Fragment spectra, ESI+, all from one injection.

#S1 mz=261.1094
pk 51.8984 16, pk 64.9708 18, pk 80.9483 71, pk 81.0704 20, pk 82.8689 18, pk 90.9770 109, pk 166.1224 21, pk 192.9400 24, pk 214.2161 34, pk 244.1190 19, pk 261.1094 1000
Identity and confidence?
Ion formula C13H18NaO4+; adduct and structure open. This ion alone may not settle the call. RT 230 s.

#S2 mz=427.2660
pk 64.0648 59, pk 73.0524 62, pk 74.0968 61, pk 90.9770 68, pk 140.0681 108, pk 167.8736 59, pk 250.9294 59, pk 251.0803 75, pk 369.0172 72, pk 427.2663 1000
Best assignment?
Ion formula C21H40NaO7+; adduct and structure open. This ion alone may not settle the call. RT 232 s.

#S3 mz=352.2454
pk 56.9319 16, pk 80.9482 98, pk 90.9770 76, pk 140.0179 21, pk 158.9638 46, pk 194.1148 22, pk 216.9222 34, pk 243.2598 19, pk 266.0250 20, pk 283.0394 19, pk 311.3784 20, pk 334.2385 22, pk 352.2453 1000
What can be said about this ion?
Ion formula C18H35NNaO4+; adduct and structure open. This ion alone may not settle the call. RT 233 s.

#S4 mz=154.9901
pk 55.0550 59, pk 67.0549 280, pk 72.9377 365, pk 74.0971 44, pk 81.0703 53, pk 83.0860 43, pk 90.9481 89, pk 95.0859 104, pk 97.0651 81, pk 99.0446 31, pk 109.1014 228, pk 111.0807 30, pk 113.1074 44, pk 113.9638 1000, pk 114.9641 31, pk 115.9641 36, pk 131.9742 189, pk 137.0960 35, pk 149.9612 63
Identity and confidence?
Likely iron adduct ion: FeC4H7N2O+. Confidence 0.94. RT 234 s.

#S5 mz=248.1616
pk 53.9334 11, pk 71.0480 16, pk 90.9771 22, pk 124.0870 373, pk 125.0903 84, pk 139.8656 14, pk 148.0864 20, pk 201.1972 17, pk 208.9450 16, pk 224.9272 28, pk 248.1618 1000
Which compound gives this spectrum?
Ion formula probably C13H23NNaO2+. This ion alone may not settle the call. Confidence 0.86. RT 235 s.

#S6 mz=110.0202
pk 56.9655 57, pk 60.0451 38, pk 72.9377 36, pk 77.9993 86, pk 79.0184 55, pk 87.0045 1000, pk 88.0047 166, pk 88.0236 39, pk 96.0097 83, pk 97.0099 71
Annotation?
Likely magnesium adduct ion: MgC2H4N3O+. A better scan would help confirm this. Confidence 0.89. RT 238 s.

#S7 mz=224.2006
pk 55.0549 216 (C4H7+ (loss of C10H19NO)), pk 57.0706 157 (C4H9+ (loss of C10H17NO)), pk 67.0549 394 (C5H7+ (loss of C9H19NO)), pk 69.0705 377 (C5H9+ (loss of C9H17NO)), pk 79.0548 158 (C6H7+ (loss of C8H19NO)), pk 81.0704 665 (C6H9+ (loss of C8H17NO)), pk 83.0860 226 (C6H11+ (loss of C8H15NO)), pk 84.9602 436, pk 93.0703 277 (C7H9+ (loss of C7H17NO)), pk 95.0859 587 (C7H11+ (loss of C7H15NO)), pk 107.0859 131 (C8H11+ (loss of C6H15NO)), pk 109.1014 520 (C8H13+ (loss of C6H13NO)), pk 113.9639 870, pk 119.0857 241 (C9H11+ (loss of C5H15NO)), pk 121.1013 152 (C9H13+ (loss of C5H13NO)), pk 123.0806 130 (C8H11O+ (loss of C6H15N)), pk 123.1169 319 (C9H15+ (loss of C5H11NO)), pk 131.9744 156, pk 133.1010 266, pk 137.9640 212, pk 141.9585 1000, pk 143.9967 497, pk 147.1163 222 (C11H15+ (loss of C3H11NO)), pk 149.1325 123 (C11H17+ (loss of C3H9NO)), pk 155.9746 359, pk 156.9825 164, pk 159.9690 453, pk 161.1324 163 (C12H17+ (loss of C2H9NO)), pk 161.9692 167, pk 162.0072 449, pk 163.1481 124 (C12H19+ (loss of C2H7NO)), pk 177.9560 275, pk 189.1636 435 (C14H21+ (loss of H2O + NH3)), pk 200.9723 358, pk 207.1740 277 (C14H23O+ (loss of NH3)), pk 224.2006 199 (precursor)
Which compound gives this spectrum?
Ion formula C14H26NO+; adduct and structure open. Confidence 0.98. RT 239 s.

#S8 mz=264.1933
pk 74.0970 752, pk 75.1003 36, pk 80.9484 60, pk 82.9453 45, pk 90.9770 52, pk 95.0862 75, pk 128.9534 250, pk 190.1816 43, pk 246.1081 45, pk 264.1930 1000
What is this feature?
Low-mass fragments fit 95.0862 C7H11+, 74.0970 C4H12N+. RT 239 s.

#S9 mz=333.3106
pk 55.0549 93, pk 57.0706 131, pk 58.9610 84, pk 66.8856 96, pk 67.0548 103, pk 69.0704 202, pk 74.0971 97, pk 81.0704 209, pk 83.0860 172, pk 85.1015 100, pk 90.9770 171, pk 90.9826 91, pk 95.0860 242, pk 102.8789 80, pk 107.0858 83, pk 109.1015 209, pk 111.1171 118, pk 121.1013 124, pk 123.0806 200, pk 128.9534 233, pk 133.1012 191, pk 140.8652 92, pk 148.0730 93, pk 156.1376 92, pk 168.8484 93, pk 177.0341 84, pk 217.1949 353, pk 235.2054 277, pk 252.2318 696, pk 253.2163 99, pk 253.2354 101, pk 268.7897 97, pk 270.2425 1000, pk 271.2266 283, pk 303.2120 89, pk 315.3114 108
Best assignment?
Low-mass fragments fit 133.1012 C10H13+, 123.0806 C8H11O+, 121.1013 C9H13+, 111.1171 C8H15+, 109.1015 C8H13+, 107.0858 C8H11+, 95.0860 C7H11+, 85.1015 C6H13+, 83.0860 C6H11+, 81.0704 C6H9+, 69.0704 C5H9+, 67.0548 C5H7+. Formula candidates: C18H41N2O3+ (score 0.37, explains 63%). RT 240 s.

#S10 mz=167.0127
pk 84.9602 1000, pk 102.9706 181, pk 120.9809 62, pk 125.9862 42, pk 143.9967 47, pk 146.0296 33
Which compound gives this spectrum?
Likely inorganic or metal-containing ion. Confidence 0.80. RT 241 s.

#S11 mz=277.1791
pk 67.0549 182 (C5H7+), pk 69.0705 89 (C5H9+), pk 80.9484 1000, pk 81.0704 379 (C6H9+ (loss of C11H16O3)), pk 83.0859 110 (C6H11+ (loss of C11H14O3)), pk 90.9770 221, pk 91.8875 83, pk 93.0704 117 (C7H9+ (loss of C10H16O3)), pk 95.0859 434 (C7H11+ (loss of C10H14O3)), pk 97.0653 93 (C6H9O+ (loss of C11H16O2)), pk 107.0858 93 (C8H11+ (loss of C9H14O3)), pk 109.0651 118 (C7H9O+ (loss of C10H16O2)), pk 109.1014 252 (C8H13+ (loss of C9H12O3)), pk 113.0600 108 (C6H9O2+ (loss of C11H16O)), pk 119.0857 114 (C9H11+ (loss of C8H14O3)), pk 121.1013 458 (C9H13+ (loss of C8H12O3)), pk 123.0804 246 (C8H11O+ (loss of C9H14O2)), pk 123.1169 159 (C9H15+ (loss of C8H10O3)), pk 131.0855 93 (C10H11+ (loss of C7H14O3)), pk 135.1168 168 (C10H15+ (loss of C7H10O3)), pk 147.1163 105 (C11H15+ (loss of C6H10O3)), pk 149.0234 109 (C8H5O3+ (loss of C9H20)), pk 149.1322 150 (C11H17+ (loss of C6H8O3)), pk 157.0495 88, pk 159.1166 110 (C12H15+ (loss of C5H10O3)), pk 163.1113 79 (C11H15O+ (loss of C6H10O2)), pk 163.1479 106 (C12H19+ (loss of C5H6O3)), pk 173.1324 120 (C13H17+ (loss of C4H8O3)), pk 177.1273 81 (C12H17O+ (loss of C5H8O2)), pk 213.1635 85 (C16H21+ (loss of CH2O2 + H2O)), pk 216.1405 83, pk 219.0568 248, pk 231.1744 376 (C16H23O+ (loss of CH2O2)), pk 243.2101 151, pk 261.2208 236, pk 277.1795 611 (precursor)
Identity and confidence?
Ion formula probably C17H25O3+. A better scan would help confirm this. Confidence 0.75. RT 242 s.

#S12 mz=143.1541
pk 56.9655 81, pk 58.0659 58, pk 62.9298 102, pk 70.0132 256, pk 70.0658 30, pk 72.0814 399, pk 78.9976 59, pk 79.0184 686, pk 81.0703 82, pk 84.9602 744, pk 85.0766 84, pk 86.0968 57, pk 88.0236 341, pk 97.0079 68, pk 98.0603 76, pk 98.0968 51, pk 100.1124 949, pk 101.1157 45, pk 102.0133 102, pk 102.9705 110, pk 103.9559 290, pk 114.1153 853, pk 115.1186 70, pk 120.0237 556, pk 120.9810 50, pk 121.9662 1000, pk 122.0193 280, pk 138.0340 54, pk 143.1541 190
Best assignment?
Likely formula C8H18N2 ([M+H]+, ion C8H19N2+). Much of the strong signal is not assigned to this ion. RT 243 s.

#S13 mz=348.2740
pk 67.0548 71 (C5H7+), pk 69.0705 76 (C5H9+), pk 71.0861 98 (C5H11+), pk 79.0548 50 (C6H7+), pk 81.0704 134 (C6H9+), pk 83.0860 50 (C6H11+), pk 85.1016 119 (C6H13+), pk 93.0703 93 (C7H9+), pk 95.0859 178 (C7H11+), pk 97.0651 48 (C6H9O+), pk 97.1016 41 (C7H13+), pk 99.0808 107 (C6H11O+), pk 107.0857 48 (C8H11+), pk 109.1014 41 (C8H13+), pk 113.0962 138 (C7H13O+), pk 119.0857 45 (C9H11+), pk 121.1013 183 (C9H13+), pk 123.1167 70 (C9H15+), pk 133.1011 40 (C10H13+), pk 135.1167 43 (C10H15+), pk 139.1116 173 (C9H15O+), pk 141.1273 45 (C9H17O+), pk 147.1167 147 (C11H15+), pk 151.1117 67 (C10H15O+ (loss of C8H23NO4)), pk 161.1322 43 (C12H17+ (loss of C6H21NO5)), pk 165.1272 118 (C11H17O+ (loss of C7H21NO4)), pk 167.1064 50 (C10H15O2+ (loss of C8H23NO3)), pk 179.1430 41 (C12H19O+ (loss of C6H19NO4)), pk 183.1378 53 (C11H19O2+ (loss of C7H19NO3)), pk 185.1172 53 (C10H17O3+ (loss of C8H21NO2)), pk 194.1156 73, pk 203.1277 120 (C10H19O4+ (loss of C8H19NO)), pk 277.2159 446 (C18H29O2+ (loss of H9NO3)), pk 278.2193 65, pk 295.2263 1000 (C18H31O3+ (loss of 2 H2O + NH3)), pk 296.2297 225
Which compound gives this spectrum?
Tentatively the lipid FA 18:1;O3 (C18H34O5, [M+NH4]+). Confidence 0.56. RT 244 s.

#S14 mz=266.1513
pk 57.0706 178 (C4H9+), pk 59.0498 1000 (C3H7O+), pk 60.0532 49, pk 66.0560 34, pk 81.0703 48 (C6H9+ (loss of C7H16KNO2)), pk 85.0666 37, pk 90.9771 57, pk 95.0857 62 (C7H11+ (loss of C6H14KNO2)), pk 97.0650 46 (C6H9O+ (loss of C7H16KNO)), pk 109.1014 54 (C8H13+ (loss of C5H12KNO2)), pk 115.1118 92 (C7H15O+ (loss of C6H10KNO)), pk 117.0908 41 (C6H13O2+ (loss of C7H12KN)), pk 119.0856 39, pk 123.0805 46 (C8H11O+ (loss of C5H14KNO)), pk 147.0799 36, pk 151.8888 42, pk 173.1538 104 (C10H21O2+ (loss of C3H4KN)), pk 182.8789 36, pk 195.2341 40, pk 204.9003 38, pk 207.1371 39, pk 215.1431 38, pk 215.1811 41, pk 249.1844 96, pk 249.2057 62, pk 250.1775 373, pk 251.2009 40, pk 266.1517 56 (precursor)
Best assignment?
[M+K]+ of C13H25NO2; a weak lead is 13-aminotridec-8-enoic acid, NCCCCC=CCCCCCCC(=O)O or something close to it. Class: Fatty Acyls. This ion alone may not settle the call. Confidence 0.61. RT 244 s.

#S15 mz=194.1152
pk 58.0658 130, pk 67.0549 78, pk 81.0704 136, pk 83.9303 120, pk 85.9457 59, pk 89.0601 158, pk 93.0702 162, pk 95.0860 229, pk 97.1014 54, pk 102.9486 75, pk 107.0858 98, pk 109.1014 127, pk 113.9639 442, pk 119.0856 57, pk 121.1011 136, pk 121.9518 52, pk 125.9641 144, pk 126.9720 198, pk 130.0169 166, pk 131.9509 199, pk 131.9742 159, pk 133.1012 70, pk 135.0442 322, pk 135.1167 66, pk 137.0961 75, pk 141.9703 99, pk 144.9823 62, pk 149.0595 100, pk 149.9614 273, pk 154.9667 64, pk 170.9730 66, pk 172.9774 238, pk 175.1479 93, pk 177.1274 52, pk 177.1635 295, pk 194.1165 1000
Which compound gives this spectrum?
Likely inorganic or metal-containing ion. A better scan would help confirm this. Confidence 0.78. RT 245 s.

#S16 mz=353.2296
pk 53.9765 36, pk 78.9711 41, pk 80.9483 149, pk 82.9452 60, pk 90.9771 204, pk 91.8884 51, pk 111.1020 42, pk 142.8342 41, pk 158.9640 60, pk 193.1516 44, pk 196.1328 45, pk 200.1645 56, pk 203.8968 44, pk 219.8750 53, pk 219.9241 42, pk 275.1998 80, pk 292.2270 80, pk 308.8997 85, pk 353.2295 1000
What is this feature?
Ion formula C18H34NaO5+; adduct and structure open. This ion alone may not settle the call. RT 246 s.

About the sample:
Acquired on: Q Exactive
Study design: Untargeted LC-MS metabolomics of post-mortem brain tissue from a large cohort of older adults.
Run type: blank
Dataset: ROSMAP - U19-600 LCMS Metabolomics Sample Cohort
